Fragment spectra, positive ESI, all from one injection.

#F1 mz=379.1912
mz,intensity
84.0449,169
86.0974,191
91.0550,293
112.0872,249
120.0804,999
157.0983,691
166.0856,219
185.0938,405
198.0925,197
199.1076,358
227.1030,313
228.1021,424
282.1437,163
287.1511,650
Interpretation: Small ions: 120.0804 C8H10N+, 84.0449 C4H6NO+. RT 2.7 min.

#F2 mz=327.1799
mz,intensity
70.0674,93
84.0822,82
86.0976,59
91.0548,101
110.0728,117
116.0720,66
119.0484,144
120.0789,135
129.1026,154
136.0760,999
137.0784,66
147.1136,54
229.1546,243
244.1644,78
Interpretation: Small ions: 136.0760 C8H10NO+, 129.1026 C6H13N2O+, 91.0548 C7H7+. RT 2.7 min.

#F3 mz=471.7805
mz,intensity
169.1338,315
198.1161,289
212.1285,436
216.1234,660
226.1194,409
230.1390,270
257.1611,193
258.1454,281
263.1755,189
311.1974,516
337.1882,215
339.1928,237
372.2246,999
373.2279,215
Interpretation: Small ions: 169.1338 C9H17N2O+. RT 2.7 min.

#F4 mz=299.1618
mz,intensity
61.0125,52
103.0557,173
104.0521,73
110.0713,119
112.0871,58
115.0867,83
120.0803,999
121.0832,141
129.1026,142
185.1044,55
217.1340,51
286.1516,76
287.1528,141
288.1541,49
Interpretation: Small ions: 129.1026 C6H13N2O+, 120.0803 C8H10N+, 115.0867 C5H11N2O+. RT 2.7 min.

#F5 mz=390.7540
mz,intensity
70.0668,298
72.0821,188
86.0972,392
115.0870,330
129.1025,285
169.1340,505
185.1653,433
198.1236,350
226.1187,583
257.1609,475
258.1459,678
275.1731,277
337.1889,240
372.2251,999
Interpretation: Small ions: 169.1340 C9H17N2O+, 129.1025 C6H13N2O+, 115.0870 C5H11N2O+. RT 2.8 min.

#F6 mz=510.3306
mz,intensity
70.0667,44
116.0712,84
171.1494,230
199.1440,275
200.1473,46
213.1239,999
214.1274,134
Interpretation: Likely CC(C)C(N)C(=O)NC(C(=O)NC(C(=O)N1CCCC1C(=O)N1CCCC1C(=O)O)C(C)C)C(C)C or a close isomer (C25H43N5O6, [M+H]+). (p = 0.78). RT 2.8 min.
Annotated peaks: 213.1239 C10H17N2O3+; 199.1440 C10H19N2O2+; 171.1494 C9H19N2O+; 116.0712 C5H10NO2+
Ranked candidates for C25H43N5O6 [M+H]+: 78% CC(C)C(N)C(=O)NC(C(=O)NC(C(=O)N1CCCC1C(=O)N1CCCC1C(=O)O)C(C)C)C(C)C; 22% none of these

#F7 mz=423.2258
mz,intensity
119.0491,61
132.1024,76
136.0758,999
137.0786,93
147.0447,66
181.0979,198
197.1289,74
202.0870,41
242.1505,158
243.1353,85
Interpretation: Ion formula probably C20H31N4O6+. This scan alone may not settle the call. (p = 0.61). RT 2.9 min.
Annotated peaks: 197.1289 C10H17N2O2+; 147.0447 C9H7O2+; 136.0758 C8H10NO+; 132.1024 C6H14NO2+; 119.0491 C8H7O+
Ranked candidates for C20H30N4O6 [M+H]+: 18% Tyr-Gln-Leu, CC(C)CC(NC(=O)C(CCC(N)=O)NC(=O)C(N)Cc1ccc(O)cc1)C(=O)O; 6% Tyr-Gln-Ile, CCC(C)C(NC(=O)C(CCC(N)=O)NC(=O)C(N)Cc1ccc(O)cc1)C(=O)O; 76% none of these

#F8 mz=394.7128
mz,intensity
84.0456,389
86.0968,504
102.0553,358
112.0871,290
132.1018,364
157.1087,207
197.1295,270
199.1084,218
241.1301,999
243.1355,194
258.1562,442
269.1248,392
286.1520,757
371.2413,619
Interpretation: Small ions: 132.1018 C6H14NO2+, 102.0553 C4H8NO2+, 86.0968 C5H12N+. RT 2.9 min.

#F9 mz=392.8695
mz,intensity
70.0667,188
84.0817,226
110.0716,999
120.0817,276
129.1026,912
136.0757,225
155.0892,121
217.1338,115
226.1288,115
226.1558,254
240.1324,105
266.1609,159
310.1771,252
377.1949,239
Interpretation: Small ions: 136.0757 C8H10NO+, 129.1026 C6H13N2O+. RT 3.0 min.

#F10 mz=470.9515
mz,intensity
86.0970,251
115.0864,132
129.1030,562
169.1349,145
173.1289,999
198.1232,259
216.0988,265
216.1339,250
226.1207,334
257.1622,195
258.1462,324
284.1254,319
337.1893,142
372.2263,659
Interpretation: Small ions: 115.0864 C5H11N2O+, 86.0970 C5H12N+. RT 3.0 min.

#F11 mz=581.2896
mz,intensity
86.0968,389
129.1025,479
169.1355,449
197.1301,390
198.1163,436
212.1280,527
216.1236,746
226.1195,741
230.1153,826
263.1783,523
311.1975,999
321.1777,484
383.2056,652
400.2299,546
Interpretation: Ion C24H42N6NaO9+, likely [M+Na]+ of C24H42N6O9; structure open. Another ion of the same compound would help confirm this. (p = 0.75). RT 3.1 min.
Annotated peaks: 263.1783 C20H23+; 230.1153 C12H17NNaO2+; 226.1195 C13H17NNaO+; 212.1280 C11H18NO3+; 129.1025 C6H13N2O+; 86.0968 C5H12N+

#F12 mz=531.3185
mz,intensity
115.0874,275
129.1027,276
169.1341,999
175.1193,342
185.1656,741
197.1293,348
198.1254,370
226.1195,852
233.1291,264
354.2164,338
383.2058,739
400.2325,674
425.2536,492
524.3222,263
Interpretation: Small ions: 129.1027 C6H13N2O+. RT 3.1 min.

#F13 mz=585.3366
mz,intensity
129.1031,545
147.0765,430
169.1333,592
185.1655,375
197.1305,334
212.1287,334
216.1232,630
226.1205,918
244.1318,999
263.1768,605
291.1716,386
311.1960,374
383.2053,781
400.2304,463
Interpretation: Small ions: 169.1333 C9H17N2O+. RT 3.1 min.

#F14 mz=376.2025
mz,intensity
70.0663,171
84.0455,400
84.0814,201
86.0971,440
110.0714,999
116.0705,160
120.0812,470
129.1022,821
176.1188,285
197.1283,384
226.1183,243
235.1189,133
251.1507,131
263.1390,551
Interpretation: Small ions: 129.1022 C6H13N2O+, 120.0812 C8H10N+, 116.0705 C5H10NO2+, 86.0971 C5H12N+, 84.0814 C5H10N+. RT 3.2 min.

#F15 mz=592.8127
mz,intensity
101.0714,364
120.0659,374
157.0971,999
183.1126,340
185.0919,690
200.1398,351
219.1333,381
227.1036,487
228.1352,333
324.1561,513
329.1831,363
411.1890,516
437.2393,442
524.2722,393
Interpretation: Small ions: 157.0971 C7H13N2O2+, 120.0659 C4H10NO3+, 101.0714 C4H9N2O+. RT 3.2 min.

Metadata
Species: Mus musculus
Instrument: impact
Preparation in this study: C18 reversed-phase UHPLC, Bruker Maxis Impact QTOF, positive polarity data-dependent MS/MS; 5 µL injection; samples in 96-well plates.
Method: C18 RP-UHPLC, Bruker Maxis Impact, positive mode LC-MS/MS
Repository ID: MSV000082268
